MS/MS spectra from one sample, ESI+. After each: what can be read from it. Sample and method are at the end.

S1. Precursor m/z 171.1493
171.1487:99[C9H19N2O+ (precursor)] 140.1066:6[C8H14NO+] 125.1072:4[C7H13N2+] 111.0441:5 89.0714:100[C3H9N2O+] 83.0861:25[C6H11+] 72.0450:90[C3H6NO+] 55.0550:11[C4H7+]
Identity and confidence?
Ion C9H19N2O+, likely [M+H]+ of C9H18N2O; structure open. Estimated probability 0.89. RT = 0.9 min.
Ranked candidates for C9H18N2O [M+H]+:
3-Cyclohexyl-1,1-dimethylurea, CN(C)C(=O)NC1CCCCC1 0.14
none of these 0.86

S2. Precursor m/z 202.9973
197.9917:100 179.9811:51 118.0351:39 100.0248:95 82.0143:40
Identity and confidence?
Probably not a sample metabolite as such: magnesium adduct ion, MgC4H7N2O4S+. Estimated probability 0.50. RT = 0.9 min

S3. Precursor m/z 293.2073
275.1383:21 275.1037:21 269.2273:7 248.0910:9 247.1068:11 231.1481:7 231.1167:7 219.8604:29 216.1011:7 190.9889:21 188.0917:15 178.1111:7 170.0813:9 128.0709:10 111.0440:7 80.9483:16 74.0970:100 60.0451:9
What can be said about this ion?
Fragments with one fitting formula: 74.0970 C4H12N+. RT = 0.9 min

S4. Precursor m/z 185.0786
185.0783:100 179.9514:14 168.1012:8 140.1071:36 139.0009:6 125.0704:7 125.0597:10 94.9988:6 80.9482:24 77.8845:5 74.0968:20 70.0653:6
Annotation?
Unknown. RT = 0.9 min

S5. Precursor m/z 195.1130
195.1124:100[C10H15N2O2+ (precursor)] 178.0848:3 177.1021:21[C10H13N2O+] 177.0658:8 167.0810:5 150.0903:4 149.0948:3 149.0710:3[C8H9N2O+] 149.0594:3[C9H9O2+] 138.0661:5 136.0754:5[C8H10NO+] 136.0473:3 135.0800:3[C9H11O+] 135.0435:3[C8H7O2+] 122.0602:2[C7H8NO+] 107.0870:2 93.0698:3[C7H9+] 89.0598:4
Best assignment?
Composition C10H15N2O2+; not identified further. This scan alone may not settle the call. Estimated probability 0.98. RT = 0.9 min.
Ranked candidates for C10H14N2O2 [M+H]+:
Laccarin, CC(O)=C1C(O)=NC2C1=NCCC2C 0.10
none of these 0.90

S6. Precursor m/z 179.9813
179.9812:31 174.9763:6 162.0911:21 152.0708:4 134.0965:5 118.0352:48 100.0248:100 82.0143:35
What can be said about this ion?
Mass differences fit SO3 to 100.0248. RT = 0.9 min

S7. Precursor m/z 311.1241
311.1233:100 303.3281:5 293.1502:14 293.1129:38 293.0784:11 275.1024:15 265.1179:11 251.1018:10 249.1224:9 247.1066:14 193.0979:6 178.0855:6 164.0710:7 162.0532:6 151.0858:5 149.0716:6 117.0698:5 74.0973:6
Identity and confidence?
Ion C14H19N2O6+, likely [M+H]+ of C14H18N2O6; structure open. RT = 1.0 min

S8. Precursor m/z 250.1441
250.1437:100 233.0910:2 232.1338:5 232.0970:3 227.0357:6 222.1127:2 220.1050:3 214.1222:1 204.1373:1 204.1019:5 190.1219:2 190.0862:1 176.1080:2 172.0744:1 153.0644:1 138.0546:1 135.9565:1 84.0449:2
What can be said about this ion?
Ion formula probably C14H20NO3+. RT = 1.0 min

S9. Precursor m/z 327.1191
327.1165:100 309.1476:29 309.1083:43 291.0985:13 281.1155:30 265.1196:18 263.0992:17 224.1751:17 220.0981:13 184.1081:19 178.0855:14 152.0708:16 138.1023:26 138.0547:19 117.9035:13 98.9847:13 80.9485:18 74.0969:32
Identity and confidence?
Ion formula probably C14H19N2O7+. This scan alone may not settle the call. RT = 1.0 min

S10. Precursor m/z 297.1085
297.1072:100[C13H17N2O6+ (precursor)] 283.0304:24 279.1348:51 279.0977:56[C13H15N2O5+] 261.1232:42 261.0893:14 252.0843:11 251.1024:41[C12H15N2O4+] 234.0763:18[C12H12NO4+] 233.0920:21[C12H13N2O3+] 206.0830:14 193.9861:10 193.0971:12[C10H13N2O2+] 190.0865:14[C11H12NO2+] 162.0922:12[C10H12NO+] 124.0757:11[C7H10NO+] 74.0970:16[C4H12N+] 66.8969:10
Annotation?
Ion C13H17N2O6+, likely [M+H]+ of C13H16N2O6; structure open. Estimated probability 0.78. RT = 1.0 min.
Ranked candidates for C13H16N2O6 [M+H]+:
O=C(O)CCCN=CC=C1C=C(C(=O)O)NC(C(=O)O)C1 0.14
O=C(O)CCC(N=CC=C1C=C(C(=O)O)NCC1)C(=O)O 0.04
Cc1ncc(CO)c(C=NC(CCC(=O)O)C(=O)O)c1O 0.04
none of these 0.78

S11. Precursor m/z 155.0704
155.0673:11 150.0063:8 141.0013:8 137.0708:11 137.0595:24[C8H9O2+] 131.9733:14 127.0750:5[C7H11O2+] 113.9640:17 109.0651:100[C7H9O+] 95.0496:14[C6H7O+] 93.0704:12[C7H9+] 90.9478:5 85.0654:15[C5H9O+] 83.0857:5[C6H11+] 81.0704:97[C6H9+] 79.0544:7[C6H7+] 72.9377:14 67.0546:7[C5H7+]
Annotation?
Ion C8H11O3+, likely [M+H]+ of C8H10O3; structure open. Estimated probability 0.73. RT = 1.0 min

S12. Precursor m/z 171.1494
171.1489:100[C9H19N2O+ (precursor)] 111.0439:5 89.0714:98[C3H9N2O+] 83.0860:23[C6H11+] 83.0496:4[C5H7O+] 72.0450:92[C3H6NO+] 55.0550:13[C4H7+]
Identity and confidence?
Ion C9H19N2O+, likely [M+H]+ of C9H18N2O; structure open. Estimated probability 0.89. RT = 1.0 min.
Ranked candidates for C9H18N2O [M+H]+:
3-Cyclohexyl-1,1-dimethylurea, CN(C)C(=O)NC1CCCCC1 0.14
none of these 0.86

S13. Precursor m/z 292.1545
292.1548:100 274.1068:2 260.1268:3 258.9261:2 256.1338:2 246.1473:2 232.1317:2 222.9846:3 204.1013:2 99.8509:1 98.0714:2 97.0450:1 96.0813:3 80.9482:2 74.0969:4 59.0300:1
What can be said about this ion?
Ion formula probably C16H22NO4+. RT = 1.0 min

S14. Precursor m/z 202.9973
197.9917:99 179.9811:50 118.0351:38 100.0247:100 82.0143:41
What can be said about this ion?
Probably not a sample metabolite as such: magnesium adduct ion, MgC4H7N2O4S+. Estimated probability 0.50. RT = 1.0 min

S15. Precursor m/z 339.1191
339.1170:100[C15H19N2O7+ (precursor)] 321.1441:20 321.1076:69 321.0688:15 303.0985:19[C15H15N2O5+] 293.1137:30[C14H17N2O5+] 277.1186:14[C14H17N2O4+] 276.0874:16[C14H14NO5+] 275.1009:17[C11H17NO7+•] 232.0980:13[C13H14NO3+] 164.9203:21 152.0702:13[C8H10NO2+] 133.0644:13[C9H9O+] 125.0596:11[C7H9O2+] 122.0592:11 80.9487:18 74.0971:42[C4H12N+]
Annotation?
Ion formula probably C15H19N2O7+. This scan alone may not settle the call. Estimated probability 0.83. RT = 1.0 min.
Ranked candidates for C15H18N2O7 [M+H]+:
COc1cc(N2C(=O)NC(CCC(=O)O)C2=O)cc(OC)c1OC 0.10
none of these 0.90

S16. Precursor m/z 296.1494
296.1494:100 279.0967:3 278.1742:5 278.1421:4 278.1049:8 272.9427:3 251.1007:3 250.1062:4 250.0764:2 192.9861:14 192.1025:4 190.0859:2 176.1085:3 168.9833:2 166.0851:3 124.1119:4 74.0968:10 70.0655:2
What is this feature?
Ion formula probably C15H22NO5+. Another ion of the same compound would help confirm this. RT = 1.0 min

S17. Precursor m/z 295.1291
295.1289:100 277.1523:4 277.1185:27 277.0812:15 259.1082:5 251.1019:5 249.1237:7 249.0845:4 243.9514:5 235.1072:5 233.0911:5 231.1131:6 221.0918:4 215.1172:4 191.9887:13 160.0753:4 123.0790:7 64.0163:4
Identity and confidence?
Composition C14H19N2O5+; not identified further. This scan alone may not settle the call. RT = 1.0 min

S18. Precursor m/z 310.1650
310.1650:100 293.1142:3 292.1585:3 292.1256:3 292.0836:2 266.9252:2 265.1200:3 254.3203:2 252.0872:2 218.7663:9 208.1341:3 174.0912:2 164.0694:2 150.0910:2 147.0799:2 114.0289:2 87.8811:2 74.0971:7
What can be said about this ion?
Ion formula probably C16H24NO5+. This scan alone may not settle the call. RT = 1.0 min

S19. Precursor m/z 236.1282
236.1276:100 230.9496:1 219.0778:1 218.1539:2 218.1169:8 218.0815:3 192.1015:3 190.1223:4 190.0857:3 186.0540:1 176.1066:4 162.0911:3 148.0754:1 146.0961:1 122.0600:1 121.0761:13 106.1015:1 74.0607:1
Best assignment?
Ion formula probably C13H18NO3+. RT = 1.0 min

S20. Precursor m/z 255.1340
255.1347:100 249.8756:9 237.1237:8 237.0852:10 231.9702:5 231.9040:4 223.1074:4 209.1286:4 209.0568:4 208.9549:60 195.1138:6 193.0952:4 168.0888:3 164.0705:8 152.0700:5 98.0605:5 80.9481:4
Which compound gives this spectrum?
Ion formula probably C12H19N2O4+. This scan alone may not settle the call. RT = 1.0 min

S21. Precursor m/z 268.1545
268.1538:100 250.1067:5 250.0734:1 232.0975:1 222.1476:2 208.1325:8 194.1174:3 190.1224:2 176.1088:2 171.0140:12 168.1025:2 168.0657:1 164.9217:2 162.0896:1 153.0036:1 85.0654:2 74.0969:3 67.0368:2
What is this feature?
Composition C14H22NO4+; not identified further. This scan alone may not settle the call. RT = 1.0 min

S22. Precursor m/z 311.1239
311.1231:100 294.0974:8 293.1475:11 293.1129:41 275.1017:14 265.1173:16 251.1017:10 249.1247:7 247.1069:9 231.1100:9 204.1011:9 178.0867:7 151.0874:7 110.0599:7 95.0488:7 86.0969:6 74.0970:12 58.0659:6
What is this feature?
Ion C14H19N2O6+, likely [M+H]+ of C14H18N2O6; structure open. RT = 1.0 min

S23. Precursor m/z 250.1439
250.1441:100[C14H20NO3+ (precursor)] 232.1361:6 232.0968:5 229.0024:1 220.7726:4 206.1174:3[C12H16NO2+] 204.1024:4[C12H14NO2+] 190.1230:3[C12H16NO+] 190.0865:3[C11H12NO2+] 176.1074:2[C11H14NO+] 162.0920:2[C10H12NO+] 158.0812:1[C7H12NO3+] 140.0714:3[C7H10NO2+] 126.0549:3[C6H8NO2+] 113.0600:2[C6H9O2+] 111.0443:2[C6H7O2+] 98.0605:2[C5H8NO+] 58.0660:1[C3H8N+]
What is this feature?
Composition C14H20NO3+; not identified further. Estimated probability 1.00. RT = 1.1 min

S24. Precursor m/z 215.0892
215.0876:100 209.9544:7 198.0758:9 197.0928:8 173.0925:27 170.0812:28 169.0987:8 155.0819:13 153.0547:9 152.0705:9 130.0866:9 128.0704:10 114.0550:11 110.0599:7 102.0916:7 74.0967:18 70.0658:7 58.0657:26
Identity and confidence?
Fragments with one fitting formula: 173.0925 C7H13N2O3+, 170.0812 C8H12NO3+, 155.0819 C7H11N2O2+, 110.0599 C6H8NO+, 70.0658 C4H8N+, 58.0657 C3H8N+. Often a marker: 70.0658 (proline immonium); isomers are possible. RT = 1.1 min

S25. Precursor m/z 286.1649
286.1648:98[C14H24NO5+ (precursor)] 269.0939:9 268.1180:7 242.1322:10 240.1218:13 226.1439:100[C12H20NO3+] 212.1285:23[C11H18NO3+] 208.1354:5 206.1165:4 197.1107:10 166.0979:10 117.0549:5[C5H9O3+] 74.0969:14[C4H12N+] 60.0564:4
Best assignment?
Ion formula probably C14H24NO5+. Estimated probability 0.80. RT = 1.1 min.
Ranked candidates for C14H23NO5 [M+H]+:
CCOC(=O)C1CC2CC(O)CCC2CN1C(=O)OC 0.31
CC(C)C(NC(=O)CC1(CC(=O)O)CCCC1)C(=O)O 0.04
none of these 0.65

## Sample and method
Source given for the study: environmental samples
MS platform: Q Exactive
Sample metadata: method: LC-MS/MS positive mode, Q Exactive; material: seawater dissolved organic matter (PPL extract); setting: CTD cast seawater
Title: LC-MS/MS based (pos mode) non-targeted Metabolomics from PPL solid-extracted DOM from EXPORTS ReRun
